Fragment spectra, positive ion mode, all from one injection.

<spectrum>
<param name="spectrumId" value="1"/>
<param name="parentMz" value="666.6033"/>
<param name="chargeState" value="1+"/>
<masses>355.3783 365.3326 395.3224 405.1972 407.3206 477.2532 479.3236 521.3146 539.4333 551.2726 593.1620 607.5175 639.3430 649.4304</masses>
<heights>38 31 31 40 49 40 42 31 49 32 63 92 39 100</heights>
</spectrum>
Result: Tentative composition C41H80NO5+. This scan alone may not settle the call. Some main peaks are unassigned, so the spectrum may be mixed. Eluted at 5717 s. Collision energy 35.

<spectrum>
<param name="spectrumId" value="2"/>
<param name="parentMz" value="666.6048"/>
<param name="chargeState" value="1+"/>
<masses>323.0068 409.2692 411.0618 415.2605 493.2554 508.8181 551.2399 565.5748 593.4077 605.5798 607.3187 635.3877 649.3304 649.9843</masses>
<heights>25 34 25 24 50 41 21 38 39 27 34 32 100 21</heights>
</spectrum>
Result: Tentative composition C41H80NO5+. This scan alone may not settle the call. Some main peaks are unassigned, so the spectrum may be mixed. Eluted at 5686 s. Collision energy 35.

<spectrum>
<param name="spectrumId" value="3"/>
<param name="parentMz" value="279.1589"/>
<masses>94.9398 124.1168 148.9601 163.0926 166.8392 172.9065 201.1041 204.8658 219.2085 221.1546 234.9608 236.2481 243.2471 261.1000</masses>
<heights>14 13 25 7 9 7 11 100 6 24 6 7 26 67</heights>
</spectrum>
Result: Tentative composition C16H23O4+. Some main peaks are unassigned, so the spectrum may be mixed. Eluted at 5703 s. Collision energy 35.

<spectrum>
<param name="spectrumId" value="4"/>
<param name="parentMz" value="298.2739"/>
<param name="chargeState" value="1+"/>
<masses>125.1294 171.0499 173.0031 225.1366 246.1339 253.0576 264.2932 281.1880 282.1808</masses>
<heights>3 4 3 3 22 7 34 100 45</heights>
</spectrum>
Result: Tentative composition C18H36NO2+. Some main peaks are unassigned, so the spectrum may be mixed. Eluted at 5702 s. Collision energy 35.

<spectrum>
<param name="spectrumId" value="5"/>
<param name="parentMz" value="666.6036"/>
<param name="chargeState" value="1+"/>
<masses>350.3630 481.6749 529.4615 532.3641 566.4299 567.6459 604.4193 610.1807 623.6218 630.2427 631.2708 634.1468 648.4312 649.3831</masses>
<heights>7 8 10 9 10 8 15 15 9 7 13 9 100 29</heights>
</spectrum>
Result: Tentative composition C41H80NO5+. This scan alone may not settle the call. Some main peaks are unassigned, so the spectrum may be mixed. Eluted at 5674 s. Collision energy 35.

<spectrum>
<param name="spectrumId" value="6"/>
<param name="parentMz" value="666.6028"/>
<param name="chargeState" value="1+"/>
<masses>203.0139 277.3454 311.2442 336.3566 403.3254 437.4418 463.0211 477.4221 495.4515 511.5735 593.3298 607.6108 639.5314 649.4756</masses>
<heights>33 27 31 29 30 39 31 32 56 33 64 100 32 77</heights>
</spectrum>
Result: Tentative composition C41H80NO5+. Some main peaks are unassigned, so the spectrum may be mixed. Eluted at 5657 s. Collision energy 35.

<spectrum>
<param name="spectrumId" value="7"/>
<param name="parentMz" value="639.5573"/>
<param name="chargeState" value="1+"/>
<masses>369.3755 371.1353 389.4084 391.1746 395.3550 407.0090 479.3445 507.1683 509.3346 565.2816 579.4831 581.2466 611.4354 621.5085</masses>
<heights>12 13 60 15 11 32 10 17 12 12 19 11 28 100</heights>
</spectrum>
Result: Tentative composition C39H75O6+. This scan alone may not settle the call. Some main peaks are unassigned, so the spectrum may be mixed. Eluted at 5688 s. Collision energy 35.

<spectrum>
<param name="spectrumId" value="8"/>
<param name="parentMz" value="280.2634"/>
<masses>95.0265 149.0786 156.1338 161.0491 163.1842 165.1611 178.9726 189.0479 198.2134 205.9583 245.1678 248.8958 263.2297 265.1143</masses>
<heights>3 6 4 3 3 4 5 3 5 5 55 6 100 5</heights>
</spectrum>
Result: Tentative composition C18H34NO+. Another ion of the same compound would help confirm this. Some main peaks are unassigned, so the spectrum may be mixed. Eluted at 5701 s. Collision energy 35.

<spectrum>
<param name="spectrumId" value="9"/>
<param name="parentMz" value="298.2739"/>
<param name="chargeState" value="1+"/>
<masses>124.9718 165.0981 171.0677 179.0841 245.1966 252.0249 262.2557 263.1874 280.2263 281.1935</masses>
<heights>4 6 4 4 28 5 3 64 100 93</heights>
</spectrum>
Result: Tentative composition C18H36NO2+. Some main peaks are unassigned, so the spectrum may be mixed. Eluted at 5667 s. Collision energy 35.

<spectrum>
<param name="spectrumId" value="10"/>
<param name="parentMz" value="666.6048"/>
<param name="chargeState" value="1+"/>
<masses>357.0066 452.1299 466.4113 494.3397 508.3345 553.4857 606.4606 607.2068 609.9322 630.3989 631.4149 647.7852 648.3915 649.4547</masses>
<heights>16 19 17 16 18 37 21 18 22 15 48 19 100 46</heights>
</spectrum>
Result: Tentative composition C41H80NO5+. This scan alone may not settle the call. Some main peaks are unassigned, so the spectrum may be mixed. Eluted at 5729 s. Collision energy 35.

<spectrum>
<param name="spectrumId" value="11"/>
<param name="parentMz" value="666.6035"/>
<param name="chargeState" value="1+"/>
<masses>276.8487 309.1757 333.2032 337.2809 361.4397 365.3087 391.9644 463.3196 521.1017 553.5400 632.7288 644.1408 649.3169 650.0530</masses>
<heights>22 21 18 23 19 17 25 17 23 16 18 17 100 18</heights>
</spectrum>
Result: Tentative composition C41H80NO5+. This scan alone may not settle the call. Some main peaks are unassigned, so the spectrum may be mixed. Eluted at 5741 s. Collision energy 35.

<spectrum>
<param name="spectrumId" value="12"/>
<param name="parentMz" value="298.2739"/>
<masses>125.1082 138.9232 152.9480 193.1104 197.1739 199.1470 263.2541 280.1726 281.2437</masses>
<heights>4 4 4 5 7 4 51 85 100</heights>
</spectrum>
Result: Tentative composition C18H36NO2+. Some main peaks are unassigned, so the spectrum may be mixed. Eluted at 5665 s. Collision energy 35.

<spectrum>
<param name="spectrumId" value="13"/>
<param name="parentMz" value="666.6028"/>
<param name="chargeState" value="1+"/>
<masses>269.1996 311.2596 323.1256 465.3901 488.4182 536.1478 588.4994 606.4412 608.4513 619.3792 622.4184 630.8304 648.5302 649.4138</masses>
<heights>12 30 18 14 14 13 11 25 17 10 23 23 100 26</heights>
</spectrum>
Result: Tentative composition C41H80NO5+. Some main peaks are unassigned, so the spectrum may be mixed. Eluted at 5727 s. Collision energy 35.

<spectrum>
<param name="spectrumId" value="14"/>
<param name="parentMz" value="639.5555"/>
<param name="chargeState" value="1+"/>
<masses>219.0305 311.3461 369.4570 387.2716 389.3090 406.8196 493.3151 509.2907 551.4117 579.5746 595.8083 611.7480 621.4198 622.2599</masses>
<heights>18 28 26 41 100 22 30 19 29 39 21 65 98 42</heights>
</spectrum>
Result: Tentative composition C39H75O6+. This scan alone may not settle the call. Some main peaks are unassigned, so the spectrum may be mixed. Eluted at 5693 s. Collision energy 35.

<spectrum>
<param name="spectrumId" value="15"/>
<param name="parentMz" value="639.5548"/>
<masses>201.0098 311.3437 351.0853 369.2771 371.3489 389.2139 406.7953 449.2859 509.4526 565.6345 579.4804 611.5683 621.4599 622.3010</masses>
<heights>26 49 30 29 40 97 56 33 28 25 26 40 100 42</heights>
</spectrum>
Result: Tentative composition C39H75O6+. This scan alone may not settle the call. Some main peaks are unassigned, so the spectrum may be mixed. Eluted at 5646 s. Collision energy 35.

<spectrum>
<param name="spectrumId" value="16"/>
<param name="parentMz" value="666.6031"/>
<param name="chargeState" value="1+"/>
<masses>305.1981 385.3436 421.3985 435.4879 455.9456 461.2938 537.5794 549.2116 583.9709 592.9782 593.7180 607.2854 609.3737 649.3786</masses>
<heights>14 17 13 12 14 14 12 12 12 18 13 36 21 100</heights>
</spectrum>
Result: Tentative composition C41H80NO5+. This scan alone may not settle the call. Some main peaks are unassigned, so the spectrum may be mixed. Eluted at 5712 s. Collision energy 35.

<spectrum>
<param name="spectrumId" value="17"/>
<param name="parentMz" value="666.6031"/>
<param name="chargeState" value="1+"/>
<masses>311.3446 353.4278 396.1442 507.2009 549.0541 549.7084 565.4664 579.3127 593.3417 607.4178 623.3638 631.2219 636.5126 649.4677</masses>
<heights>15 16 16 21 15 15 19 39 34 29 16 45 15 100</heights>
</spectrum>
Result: Tentative composition C41H80NO5+. This scan alone may not settle the call. Some main peaks are unassigned, so the spectrum may be mixed. Eluted at 5683 s. Collision energy 35.

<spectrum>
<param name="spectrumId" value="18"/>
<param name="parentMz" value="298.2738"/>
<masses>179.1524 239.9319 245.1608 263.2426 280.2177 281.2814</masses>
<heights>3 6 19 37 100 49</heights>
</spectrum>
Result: Tentative composition C18H36NO2+. Some main peaks are unassigned, so the spectrum may be mixed. Eluted at 5721 s. Collision energy 35.

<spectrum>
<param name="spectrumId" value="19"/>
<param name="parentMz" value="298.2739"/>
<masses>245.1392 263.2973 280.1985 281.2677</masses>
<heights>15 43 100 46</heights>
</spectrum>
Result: Tentative composition C18H36NO2+. This scan alone may not settle the call. Some main peaks are unassigned, so the spectrum may be mixed. Eluted at 5692 s. Collision energy 35.

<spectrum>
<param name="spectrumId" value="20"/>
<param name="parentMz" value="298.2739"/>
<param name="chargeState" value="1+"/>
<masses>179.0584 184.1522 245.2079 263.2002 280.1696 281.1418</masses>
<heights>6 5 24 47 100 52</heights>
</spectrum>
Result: Tentative composition C18H36NO2+. Some main peaks are unassigned, so the spectrum may be mixed. Eluted at 5694 s. Collision energy 35.

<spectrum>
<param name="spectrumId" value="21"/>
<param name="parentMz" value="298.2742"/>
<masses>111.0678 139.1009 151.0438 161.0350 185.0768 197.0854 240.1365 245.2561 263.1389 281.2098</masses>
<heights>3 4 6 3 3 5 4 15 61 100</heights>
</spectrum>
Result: Tentative composition C18H36NO2+. Some main peaks are unassigned, so the spectrum may be mixed. Eluted at 5640 s. Collision energy 35.

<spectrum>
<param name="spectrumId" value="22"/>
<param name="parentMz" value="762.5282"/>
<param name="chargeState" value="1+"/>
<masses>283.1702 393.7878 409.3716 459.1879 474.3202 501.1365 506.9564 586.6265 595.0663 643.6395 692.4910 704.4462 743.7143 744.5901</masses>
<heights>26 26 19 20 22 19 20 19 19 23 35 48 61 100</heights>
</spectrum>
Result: Assigned ions: 474.3202 C21H49NO8P+, 283.1702 C19H23O2+. Tentative composition C40H77NO10P+. Some main peaks are unassigned, so the spectrum may be mixed. Eluted at 5709 s. Collision energy 35.

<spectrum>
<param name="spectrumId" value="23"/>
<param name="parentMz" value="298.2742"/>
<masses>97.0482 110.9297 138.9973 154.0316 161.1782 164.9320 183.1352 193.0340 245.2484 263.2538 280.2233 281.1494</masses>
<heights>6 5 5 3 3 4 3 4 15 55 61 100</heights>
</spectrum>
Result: Tentative composition C18H36NO2+. Some main peaks are unassigned, so the spectrum may be mixed. Eluted at 5644 s. Collision energy 35.

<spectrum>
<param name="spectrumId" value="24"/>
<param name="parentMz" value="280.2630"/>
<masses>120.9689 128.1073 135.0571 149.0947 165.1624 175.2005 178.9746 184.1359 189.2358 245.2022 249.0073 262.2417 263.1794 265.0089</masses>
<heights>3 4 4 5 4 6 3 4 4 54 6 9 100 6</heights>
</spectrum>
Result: Tentative composition C18H34NO+. Another ion of the same compound would help confirm this. Some main peaks are unassigned, so the spectrum may be mixed. Eluted at 5699 s. Collision energy 35.

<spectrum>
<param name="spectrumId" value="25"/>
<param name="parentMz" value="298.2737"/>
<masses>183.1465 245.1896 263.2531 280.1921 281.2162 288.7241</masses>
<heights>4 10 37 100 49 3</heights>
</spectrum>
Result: Tentative composition C18H36NO2+. Some main peaks are unassigned, so the spectrum may be mixed. Eluted at 5723 s. Collision energy 35.

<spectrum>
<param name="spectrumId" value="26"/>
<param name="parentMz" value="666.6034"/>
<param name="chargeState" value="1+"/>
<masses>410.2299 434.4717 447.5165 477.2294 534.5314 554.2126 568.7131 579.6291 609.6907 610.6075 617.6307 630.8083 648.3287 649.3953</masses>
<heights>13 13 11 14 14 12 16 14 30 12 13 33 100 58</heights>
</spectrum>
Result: Tentative composition C41H80NO5+. This scan alone may not settle the call. Some main peaks are unassigned, so the spectrum may be mixed. Eluted at 5732 s. Collision energy 35.

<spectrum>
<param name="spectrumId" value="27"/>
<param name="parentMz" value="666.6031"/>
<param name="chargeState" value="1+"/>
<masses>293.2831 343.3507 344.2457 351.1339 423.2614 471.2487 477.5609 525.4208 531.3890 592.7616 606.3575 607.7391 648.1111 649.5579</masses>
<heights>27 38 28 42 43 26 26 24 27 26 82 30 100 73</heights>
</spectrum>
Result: Tentative composition C41H80NO5+. This scan alone may not settle the call. Some main peaks are unassigned, so the spectrum may be mixed. Eluted at 5676 s. Collision energy 35.

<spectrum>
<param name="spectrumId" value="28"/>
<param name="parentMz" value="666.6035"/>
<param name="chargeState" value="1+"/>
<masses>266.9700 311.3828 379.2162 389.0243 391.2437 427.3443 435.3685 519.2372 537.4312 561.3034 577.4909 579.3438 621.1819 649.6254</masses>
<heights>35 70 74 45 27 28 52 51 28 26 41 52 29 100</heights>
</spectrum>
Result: Tentative composition C41H80NO5+. This scan alone may not settle the call. Some main peaks are unassigned, so the spectrum may be mixed. Eluted at 5744 s. Collision energy 35.

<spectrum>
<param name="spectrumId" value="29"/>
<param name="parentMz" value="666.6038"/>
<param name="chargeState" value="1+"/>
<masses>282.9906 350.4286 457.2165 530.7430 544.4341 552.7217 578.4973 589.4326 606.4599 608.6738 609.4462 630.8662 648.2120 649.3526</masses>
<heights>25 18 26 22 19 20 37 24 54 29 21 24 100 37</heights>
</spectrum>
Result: Tentative composition C41H80NO5+. This scan alone may not settle the call. Some main peaks are unassigned, so the spectrum may be mixed. Eluted at 5679 s. Collision energy 35.

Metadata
Instrument: LTQ-FT (Thermo Fisher Scientific)
Run details: blank injection
Title: LC-MS analysis of parsley
